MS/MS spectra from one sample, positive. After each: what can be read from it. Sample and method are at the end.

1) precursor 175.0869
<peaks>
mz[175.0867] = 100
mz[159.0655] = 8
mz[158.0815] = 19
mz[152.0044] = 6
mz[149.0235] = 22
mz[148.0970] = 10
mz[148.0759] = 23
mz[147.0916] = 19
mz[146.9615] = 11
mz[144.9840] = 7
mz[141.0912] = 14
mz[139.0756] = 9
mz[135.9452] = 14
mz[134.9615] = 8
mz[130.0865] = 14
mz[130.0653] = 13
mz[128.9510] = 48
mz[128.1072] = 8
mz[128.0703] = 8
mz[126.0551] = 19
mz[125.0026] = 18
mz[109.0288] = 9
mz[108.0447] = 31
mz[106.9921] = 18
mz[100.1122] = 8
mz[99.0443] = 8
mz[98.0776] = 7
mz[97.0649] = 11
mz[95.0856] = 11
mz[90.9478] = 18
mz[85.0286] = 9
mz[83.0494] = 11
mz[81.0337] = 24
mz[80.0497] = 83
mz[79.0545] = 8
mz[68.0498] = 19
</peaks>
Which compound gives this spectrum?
Best ion formula, uncertain: C10H11N2O+. This scan alone may not settle the call. RT = 0.2 min

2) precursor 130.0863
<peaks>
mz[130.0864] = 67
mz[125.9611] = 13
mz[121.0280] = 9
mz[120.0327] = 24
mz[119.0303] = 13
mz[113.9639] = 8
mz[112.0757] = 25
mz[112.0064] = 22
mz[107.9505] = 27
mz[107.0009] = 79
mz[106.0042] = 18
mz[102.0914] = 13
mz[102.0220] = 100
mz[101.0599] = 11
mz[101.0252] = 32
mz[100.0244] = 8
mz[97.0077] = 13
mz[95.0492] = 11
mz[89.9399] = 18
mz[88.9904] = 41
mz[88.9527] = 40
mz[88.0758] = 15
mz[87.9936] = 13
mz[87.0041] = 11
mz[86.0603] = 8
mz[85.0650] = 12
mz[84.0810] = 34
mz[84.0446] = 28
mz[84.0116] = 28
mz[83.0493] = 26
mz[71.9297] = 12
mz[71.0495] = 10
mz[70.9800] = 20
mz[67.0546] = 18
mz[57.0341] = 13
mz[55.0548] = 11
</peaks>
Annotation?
Ion C6H12NO2+, likely [M+H]+ of C6H11NO2; structure open. Some main peaks are unassigned, so the spectrum may be mixed. RT = 0.2 min

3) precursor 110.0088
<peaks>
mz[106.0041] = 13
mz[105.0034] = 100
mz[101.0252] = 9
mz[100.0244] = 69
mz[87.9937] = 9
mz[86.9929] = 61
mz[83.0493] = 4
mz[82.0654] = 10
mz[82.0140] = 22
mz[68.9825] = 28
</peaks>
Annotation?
Probably not a sample metabolite as such: magnesium adduct ion, MgC3H4NO2+. Confidence 0.96. RT = 0.2 min

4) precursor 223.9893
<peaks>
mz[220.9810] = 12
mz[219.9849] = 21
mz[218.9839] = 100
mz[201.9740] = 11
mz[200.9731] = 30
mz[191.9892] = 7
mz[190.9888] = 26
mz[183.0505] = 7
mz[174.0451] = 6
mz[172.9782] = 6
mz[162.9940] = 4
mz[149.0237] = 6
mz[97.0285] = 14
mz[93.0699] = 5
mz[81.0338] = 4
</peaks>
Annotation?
Reads as inorganic or metal-containing ion. Confidence 0.80. RT = 0.2 min

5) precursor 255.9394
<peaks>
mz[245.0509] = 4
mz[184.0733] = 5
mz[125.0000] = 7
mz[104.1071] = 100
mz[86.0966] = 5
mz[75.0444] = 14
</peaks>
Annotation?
Reads as inorganic or metal-containing ion. This scan alone may not settle the call. Confidence 0.76. RT = 0.2 min

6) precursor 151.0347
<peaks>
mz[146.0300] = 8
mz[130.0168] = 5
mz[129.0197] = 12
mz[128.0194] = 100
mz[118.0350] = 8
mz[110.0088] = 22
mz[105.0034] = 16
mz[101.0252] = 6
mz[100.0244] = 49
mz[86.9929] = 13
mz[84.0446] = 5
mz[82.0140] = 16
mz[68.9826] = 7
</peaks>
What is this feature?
Probably not a sample metabolite as such: magnesium adduct ion, MgC5H7N2O2+. Confidence 0.79. RT = 0.2 min

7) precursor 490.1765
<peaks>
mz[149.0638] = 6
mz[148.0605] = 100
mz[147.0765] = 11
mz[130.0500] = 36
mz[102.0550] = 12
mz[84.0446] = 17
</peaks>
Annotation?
Probably not a sample metabolite as such: magnesium adduct ion, MgC17H30N4O11+. Confidence 0.56. RT = 0.3 min

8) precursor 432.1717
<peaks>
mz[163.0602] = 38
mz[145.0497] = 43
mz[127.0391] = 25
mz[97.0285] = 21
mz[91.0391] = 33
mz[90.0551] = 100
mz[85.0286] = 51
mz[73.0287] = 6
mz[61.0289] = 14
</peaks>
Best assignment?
Best ion formula, uncertain: C15H30NO13+. Confidence 0.58. RT = 0.3 min.
Peak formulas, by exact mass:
- 163.0602 C6H11O5+
- 145.0497 C6H9O4+
- 127.0391 C6H7O3+
- 97.0285 C5H5O2+
- 91.0391 C3H7O3+
- 85.0286 C4H5O2+
- 73.0287 C3H5O2+
- 61.0289 C2H5O2+

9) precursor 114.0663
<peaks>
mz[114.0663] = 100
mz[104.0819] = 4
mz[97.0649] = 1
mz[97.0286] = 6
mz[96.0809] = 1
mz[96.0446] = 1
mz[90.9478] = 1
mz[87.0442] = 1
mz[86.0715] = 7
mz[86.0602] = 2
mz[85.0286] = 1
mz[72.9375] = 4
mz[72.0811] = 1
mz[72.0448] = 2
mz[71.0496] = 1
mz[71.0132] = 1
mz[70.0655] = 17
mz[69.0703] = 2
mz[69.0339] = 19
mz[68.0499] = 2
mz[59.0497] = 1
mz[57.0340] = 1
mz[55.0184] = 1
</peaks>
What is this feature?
Ion formula C4H8N3O+; adduct and structure open. RT = 0.3 min

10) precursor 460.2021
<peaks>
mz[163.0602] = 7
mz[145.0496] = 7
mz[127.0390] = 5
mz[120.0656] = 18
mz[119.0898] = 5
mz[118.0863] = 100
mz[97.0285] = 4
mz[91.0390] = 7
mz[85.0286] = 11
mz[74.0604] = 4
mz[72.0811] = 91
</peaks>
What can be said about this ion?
Formula candidates: C17H34NO13+ (score 0.40, explains 88%). Small ions: 163.0602 C6H11O5+, 145.0496 C6H9O4+, 127.0390 C6H7O3+, 120.0656 C4H10NO3+, 118.0863 C5H12NO2+, 91.0390 C3H7O3+, 85.0286 C4H5O2+, 72.0811 C4H10N+. RT = 0.3 min

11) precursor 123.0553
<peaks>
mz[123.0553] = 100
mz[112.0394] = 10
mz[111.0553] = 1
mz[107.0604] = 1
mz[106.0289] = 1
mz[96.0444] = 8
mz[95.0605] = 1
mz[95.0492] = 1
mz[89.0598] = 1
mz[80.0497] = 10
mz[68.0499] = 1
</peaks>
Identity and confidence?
Ion C6H7N2O+, likely [M+H]+ of C6H6N2O; structure open. Likely class: Pyridines and derivatives. Confidence 0.95. RT = 0.3 min.
Structure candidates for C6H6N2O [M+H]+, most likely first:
- 0.38 Nicotinamide, NC(=O)c1cccnc1
- 0.14 2-methanimidoylpyridin-3-ol, N=Cc1ncccc1O
- 0.08 4H-pyrrolo[1,2-e][1,2,5]oxadiazine, C1=NOc2cccn2C1
- 0.05 2-(methylideneamino)pyridin-3-ol, C=Nc1ncccc1O
- 0.05 6-methanimidoylpyridin-3-ol, N=Cc1ccc(O)cn1
- 0.30 none of these
Peak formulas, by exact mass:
- 123.0553 C6H7N2O+ (precursor)
- 106.0289 C6H4NO+ loss of NH3
- 96.0444 C5H6NO+ loss of HCN
- 95.0605 C5H7N2+ loss of CO
- 80.0497 C5H6N+ loss of HNCO
- 68.0499 C4H6N+ loss of C2HNO

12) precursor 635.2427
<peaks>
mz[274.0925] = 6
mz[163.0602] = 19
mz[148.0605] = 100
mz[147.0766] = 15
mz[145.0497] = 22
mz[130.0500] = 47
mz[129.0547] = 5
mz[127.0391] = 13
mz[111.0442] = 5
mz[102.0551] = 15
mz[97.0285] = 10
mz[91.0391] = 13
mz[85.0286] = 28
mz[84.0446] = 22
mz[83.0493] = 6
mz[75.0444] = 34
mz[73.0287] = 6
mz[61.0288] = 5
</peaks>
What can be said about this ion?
Formula candidates: C34H39N2O8S+ (score 0.22, explains 100%). Small ions: 163.0602 C6H11O5+, 148.0605 C5H10NO4+, 147.0766 C5H11N2O3+, 145.0497 C6H9O4+, 130.0500 C5H8NO3+, 127.0391 C6H7O3+, 111.0442 C6H7O2+, 102.0551 C4H8NO2+, 97.0285 C5H5O2+, 91.0391 C3H7O3+, 85.0286 C4H5O2+, 84.0446 C4H6NO+, 83.0493 C5H7O+, 75.0444 C3H7O2+, 73.0287 C3H5O2+. RT = 0.3 min

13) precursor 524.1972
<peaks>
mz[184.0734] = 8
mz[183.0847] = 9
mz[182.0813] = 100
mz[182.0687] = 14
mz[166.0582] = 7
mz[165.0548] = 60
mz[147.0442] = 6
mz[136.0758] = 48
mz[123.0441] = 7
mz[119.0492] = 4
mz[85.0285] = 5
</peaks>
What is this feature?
Small ions: 136.0758 C8H10NO+, 123.0441 C7H7O2+. RT = 0.4 min

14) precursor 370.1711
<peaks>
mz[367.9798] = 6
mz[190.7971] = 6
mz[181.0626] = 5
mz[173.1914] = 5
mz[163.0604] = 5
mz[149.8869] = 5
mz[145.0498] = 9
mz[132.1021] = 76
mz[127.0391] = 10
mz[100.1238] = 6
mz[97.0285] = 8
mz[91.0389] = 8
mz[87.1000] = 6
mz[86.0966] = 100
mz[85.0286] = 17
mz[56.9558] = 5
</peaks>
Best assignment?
Best ion formula, uncertain: C14H28NO10+. Another ion of the same compound would help confirm this. Confidence 0.78. RT = 0.4 min.
Peak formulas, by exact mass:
- 163.0604 C6H11O5+
- 145.0498 C6H9O4+
- 132.1021 C6H14NO2+
- 127.0391 C6H7O3+
- 97.0285 C5H5O2+
- 91.0389 C3H7O3+
- 86.0966 C5H12N+
- 85.0286 C4H5O2+

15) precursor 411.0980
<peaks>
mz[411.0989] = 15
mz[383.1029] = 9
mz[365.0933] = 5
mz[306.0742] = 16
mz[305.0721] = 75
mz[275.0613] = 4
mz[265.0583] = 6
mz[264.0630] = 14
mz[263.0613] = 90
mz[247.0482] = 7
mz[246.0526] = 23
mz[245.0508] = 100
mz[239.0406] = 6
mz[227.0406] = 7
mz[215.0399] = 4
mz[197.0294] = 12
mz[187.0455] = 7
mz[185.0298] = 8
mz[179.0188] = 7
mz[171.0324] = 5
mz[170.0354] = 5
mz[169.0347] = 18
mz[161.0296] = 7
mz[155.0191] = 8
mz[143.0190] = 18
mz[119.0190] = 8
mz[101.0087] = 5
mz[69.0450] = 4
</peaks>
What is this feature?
Formula candidates: C16H19N4O7S+ (score 0.11, explains 97%). RT = 0.4 min

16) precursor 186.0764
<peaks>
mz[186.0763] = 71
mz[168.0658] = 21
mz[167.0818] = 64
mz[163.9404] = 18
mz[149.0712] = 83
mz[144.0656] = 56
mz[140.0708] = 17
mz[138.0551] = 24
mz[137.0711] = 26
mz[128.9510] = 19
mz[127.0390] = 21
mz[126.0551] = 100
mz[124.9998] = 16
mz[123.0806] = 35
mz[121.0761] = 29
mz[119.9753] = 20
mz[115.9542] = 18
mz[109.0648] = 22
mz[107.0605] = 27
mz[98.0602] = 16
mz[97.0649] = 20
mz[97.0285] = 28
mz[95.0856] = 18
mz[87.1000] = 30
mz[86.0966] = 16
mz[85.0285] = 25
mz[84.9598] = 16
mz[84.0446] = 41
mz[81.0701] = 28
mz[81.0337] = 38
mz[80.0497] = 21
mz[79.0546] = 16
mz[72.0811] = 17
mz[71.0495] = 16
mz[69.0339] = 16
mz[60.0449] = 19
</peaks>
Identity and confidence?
Best ion formula, uncertain: C8H12NO4+. Confidence 0.89. RT = 0.4 min.
Peak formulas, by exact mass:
- 186.0763 C8H12NO4+ (precursor)
- 168.0658 C8H10NO3+ loss of H2O
- 144.0656 C6H10NO3+ loss of C2H2O
- 140.0708 C7H10NO2+ loss of CH2O2
- 138.0551 C7H8NO2+ loss of CH4O2
- 127.0390 C6H7O3+ loss of C2H5NO
- 126.0551 C6H8NO2+ loss of C2H4O2
- 109.0648 C7H9O+ loss of CH3NO3
- 98.0602 C5H8NO+ loss of C3H4O3
- 97.0649 C6H9O+ loss of C2H3NO3
- 97.0285 C5H5O2+ loss of C3H7NO2
- 95.0856 C7H11+ loss of CHNO4
- 86.0966 C5H12N+ loss of C3O4
- 85.0285 C4H5O2+
- 84.0446 C4H6NO+
- 81.0701 C6H9+
- 81.0337 C5H5O+
- 80.0497 C5H6N+
- 79.0546 C6H7+
- 72.0811 C4H10N+
- 71.0495 C4H7O+
- 69.0339 C4H5O+
- 60.0449 C2H6NO+

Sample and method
Organism or sample type: Homo sapiens
MS platform: Q Exactive
Study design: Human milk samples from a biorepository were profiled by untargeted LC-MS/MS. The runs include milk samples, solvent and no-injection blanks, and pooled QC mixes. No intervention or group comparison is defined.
Material: human milk
